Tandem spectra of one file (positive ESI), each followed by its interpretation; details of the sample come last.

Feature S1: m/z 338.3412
{"ms2": [[57.071, 139, "C4H9+"], [69.071, 196, "C5H9+"], [71.086, 115, "C5H11+"], [81.070, 158, "C6H9+"], [83.086, 254, "C6H11+"], [95.086, 145, "C7H11+"], [97.102, 257, "C7H13+"], [109.101, 119, "C8H13+"], [111.117, 131, "C8H15+"], [114.092, 99, "C6H12NO+"], [135.117, 112, "C10H15+"], [303.304, 188, "C22H39+ (loss of H2O + NH3)"], [321.315, 270, "C22H41O+ (loss of NH3)"], [338.341, 999, "C22H44NO+ (precursor)"]]}
Ion C22H44NO+, likely [M+H]+ of C22H43NO; structure open. Class: Fatty Acyls. It comes off at 11.9 min.

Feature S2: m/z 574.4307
{"ms2": [[109.101, 169, "C8H13+"], [163.112, 167, "C11H15O+"], [167.107, 350, "C10H15O2+"], [181.122, 225, "C11H17O2+"], [191.107, 210, "C12H15O2+"], [195.102, 158, "C11H15O3+"], [221.015, 283], [227.127, 294, "C12H19O4+"], [269.138, 155, "C14H21O5+"], [283.154, 348, "C15H23O5+"], [301.164, 423, "C15H25O6+"], [313.273, 978, "C19H37O3+"], [539.394, 999, "C31H55O7+ (loss of H2O + NH3)"], [574.435, 227, "C31H60NO8+ (precursor)"]]}
Ion formula probably C31H60NO8+. It comes off at 11.9 min.

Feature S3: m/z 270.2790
{"ms2": [[57.071, 21, "C4H9+"], [58.066, 10, "C3H8N+"], [71.086, 18, "C5H11+ (loss of C12H25NO)"], [74.061, 13, "C3H8NO+ (loss of C14H28)"], [88.076, 36, "C4H10NO+ (loss of C13H26)"], [102.092, 27, "C5H12NO+ (loss of C12H24)"], [158.154, 21, "C9H20NO+ (loss of C8H16)"], [197.096, 16], [225.090, 33], [270.279, 999, "C17H36NO+ (precursor)"]]}
Tentatively N-octylnonanamide, CCCCCCCCNC(=O)CCCCCCCC (C17H35NO, [M+H]+). Class: Fatty Acyls. It comes off at 11.9 min.
Chance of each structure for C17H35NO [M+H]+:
- N-octylnonanamide, CCCCCCCCNC(=O)CCCCCCCC, p=0.52
- 7-methyl-N-octyloctanamide, CCCCCCCCNC(=O)CCCCCC(C)C, p=0.03
- other, p=0.45

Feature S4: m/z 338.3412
{"ms2": [[57.071, 117, "C4H9+"], [69.071, 191, "C5H9+"], [71.086, 114, "C5H11+"], [81.070, 114, "C6H9+"], [83.086, 224, "C6H11+"], [95.086, 157, "C7H11+"], [97.102, 219, "C7H13+"], [109.101, 97, "C8H13+"], [111.117, 121, "C8H15+"], [121.101, 101, "C9H13+"], [135.117, 105, "C10H15+"], [303.304, 167, "C22H39+ (loss of H2O + NH3)"], [321.315, 249, "C22H41O+ (loss of NH3)"], [338.341, 999, "C22H44NO+ (precursor)"]]}
Ion C22H44NO+, likely [M+H]+ of C22H43NO; structure open. Class: Fatty Acyls. It comes off at 12.0 min.

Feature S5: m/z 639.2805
{"ms2": [[465.228, 208], [479.244, 45], [480.252, 97], [503.244, 166], [521.254, 136], [565.244, 999, "C33H33N4O5+ (loss of C3H6O2)"], [580.267, 172, "C34H36N4O5+•"], [607.255, 110, "C35H35N4O6+ (loss of CH4O)"], [639.281, 786, "C36H39N4O7+ (precursor)"]]}
Ion formula probably C36H39N4O7+. It comes off at 12.0 min.

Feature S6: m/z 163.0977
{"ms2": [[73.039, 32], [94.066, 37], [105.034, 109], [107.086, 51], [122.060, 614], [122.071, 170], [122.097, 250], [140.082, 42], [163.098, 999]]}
Ion formula C8H11N4+; adduct and structure open. This scan alone may not settle the call. It comes off at 12.0 min.

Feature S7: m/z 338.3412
{"ms2": [[57.071, 152, "C4H9+"], [69.071, 227, "C5H9+"], [71.086, 115, "C5H11+"], [81.070, 139, "C6H9+"], [83.086, 268, "C6H11+"], [95.086, 139, "C7H11+"], [97.102, 262, "C7H13+"], [109.101, 114, "C8H13+"], [111.117, 130, "C8H15+"], [121.101, 104, "C9H13+"], [135.117, 122, "C10H15+"], [303.304, 172, "C22H39+ (loss of H2O + NH3)"], [321.315, 246, "C22H41O+ (loss of NH3)"], [338.341, 999, "C22H44NO+ (precursor)"]]}
Ion C22H44NO+, likely [M+H]+ of C22H43NO; structure open. Class: Fatty Acyls. It comes off at 12.1 min.

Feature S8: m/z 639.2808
{"ms2": [[301.706, 31], [465.229, 181], [480.252, 70], [503.244, 130], [521.254, 101], [535.270, 33], [537.249, 53], [552.273, 55], [565.244, 767, "C33H33N4O5+ (loss of C3H6O2)"], [579.259, 38, "C34H35N4O5+ (loss of C2H4O2)"], [580.268, 134, "C34H36N4O5+•"], [607.253, 82], [621.270, 108, "C36H37N4O6+ (loss of H2O)"], [639.281, 999, "C36H39N4O7+ (precursor)"]]}
Ion formula probably C36H39N4O7+. It comes off at 12.1 min.

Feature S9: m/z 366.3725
{"ms2": [[57.071, 134, "C4H9+"], [69.071, 167, "C5H9+"], [81.071, 116, "C6H9+"], [83.086, 190, "C6H11+"], [95.086, 155, "C7H11+"], [97.102, 148, "C7H13+"], [109.101, 100, "C8H13+"], [111.117, 94, "C8H15+"], [220.999, 119], [221.027, 80], [284.295, 223, "C18H38NO+ (loss of C6H10)"], [331.336, 124, "C24H43+ (loss of H2O + NH3)"], [349.346, 194, "C24H45O+ (loss of NH3)"], [366.373, 999, "C24H48NO+ (precursor)"]]}
Ion C24H48NO+, likely [M+H]+ of C24H47NO; structure open. Class: Fatty Acyls. It comes off at 12.1 min.

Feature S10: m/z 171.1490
{"ms2": [[72.045, 248, "C3H6NO+ (loss of C6H13N)"], [83.086, 57, "C6H11+ (loss of C3H8N2O)"], [89.071, 479, "C3H9N2O+ (loss of C6H10)"], [100.112, 31, "C6H14N+ (loss of C3H5NO)"], [171.149, 999, "C9H19N2O+ (precursor)"]]}
Ion C9H19N2O+, likely [M+H]+ of C9H18N2O; structure open. It comes off at 12.1 min.
Chance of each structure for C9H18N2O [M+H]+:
- 3-Cyclohexyl-1,1-dimethylurea, CN(C)C(=O)NC1CCCCC1, p=0.28
- other, p=0.72

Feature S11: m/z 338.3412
{"ms2": [[57.071, 130, "C4H9+"], [69.071, 191, "C5H9+"], [71.086, 117, "C5H11+"], [81.070, 123, "C6H9+"], [83.086, 226, "C6H11+"], [95.086, 158, "C7H11+"], [97.102, 230, "C7H13+"], [109.101, 104, "C8H13+"], [111.117, 139, "C8H15+"], [121.101, 91, "C9H13+"], [135.117, 108, "C10H15+"], [303.304, 180, "C22H39+ (loss of H2O + NH3)"], [321.315, 260, "C22H41O+ (loss of NH3)"], [338.341, 999, "C22H44NO+ (precursor)"]]}
Ion C22H44NO+, likely [M+H]+ of C22H43NO; structure open. Class: Fatty Acyls. It comes off at 12.2 min.

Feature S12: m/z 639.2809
{"ms2": [[465.228, 141], [480.251, 55, "C27H34N3O5+ (loss of C9H5NO2)"], [503.243, 113], [521.253, 95], [535.272, 50], [537.247, 69], [546.386, 51], [552.271, 94], [565.244, 700, "C33H33N4O5+ (loss of C3H6O2)"], [579.257, 54], [580.268, 121, "C34H36N4O5+•"], [607.255, 114, "C35H35N4O6+ (loss of CH4O)"], [621.268, 66], [639.281, 999, "C36H39N4O7+ (precursor)"]]}
Ion formula probably C36H39N4O7+. It comes off at 12.2 min.

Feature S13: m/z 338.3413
{"ms2": [[57.071, 125, "C4H9+"], [69.071, 192, "C5H9+"], [71.086, 107, "C5H11+"], [81.070, 123, "C6H9+"], [83.086, 232, "C6H11+"], [95.086, 136, "C7H11+"], [97.102, 229, "C7H13+"], [109.101, 97, "C8H13+"], [111.117, 122, "C8H15+"], [135.117, 108, "C10H15+"], [149.132, 90, "C11H17+ (loss of C11H27NO)"], [303.304, 172, "C22H39+ (loss of H2O + NH3)"], [321.315, 238, "C22H41O+ (loss of NH3)"], [338.341, 999, "C22H44NO+ (precursor)"]]}
Ion C22H44NO+, likely [M+H]+ of C22H43NO; structure open. Class: Fatty Acyls. It comes off at 12.3 min.

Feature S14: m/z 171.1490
{"ms2": [[72.045, 234, "C3H6NO+ (loss of C6H13N)"], [83.086, 60, "C6H11+ (loss of C3H8N2O)"], [89.071, 470, "C3H9N2O+ (loss of C6H10)"], [100.113, 42, "C6H14N+ (loss of C3H5NO)"], [171.149, 999, "C9H19N2O+ (precursor)"]]}
Ion C9H19N2O+, likely [M+H]+ of C9H18N2O; structure open. It comes off at 12.3 min.
Chance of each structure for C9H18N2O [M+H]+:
- 3-Cyclohexyl-1,1-dimethylurea, CN(C)C(=O)NC1CCCCC1, p=0.28
- other, p=0.72

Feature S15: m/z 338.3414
{"ms2": [[57.071, 117, "C4H9+"], [69.071, 186, "C5H9+"], [71.086, 104, "C5H11+"], [81.070, 132, "C6H9+"], [83.086, 217, "C6H11+"], [95.086, 112, "C7H11+"], [97.102, 228, "C7H13+"], [109.102, 96, "C8H13+"], [111.117, 118, "C8H15+"], [135.117, 108, "C10H15+"], [214.766, 95], [303.304, 167, "C22H39+ (loss of H2O + NH3)"], [321.315, 261, "C22H41O+ (loss of NH3)"], [338.341, 999, "C22H44NO+ (precursor)"]]}
Ion C22H44NO+, likely [M+H]+ of C22H43NO; structure open. Class: Fatty Acyls. It comes off at 12.4 min.

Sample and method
Source given for the study: environmental samples
Extract: PPL solid-phase extraction
Material: algae extract 45% in marine DOM
Method: laboratory 8
Study: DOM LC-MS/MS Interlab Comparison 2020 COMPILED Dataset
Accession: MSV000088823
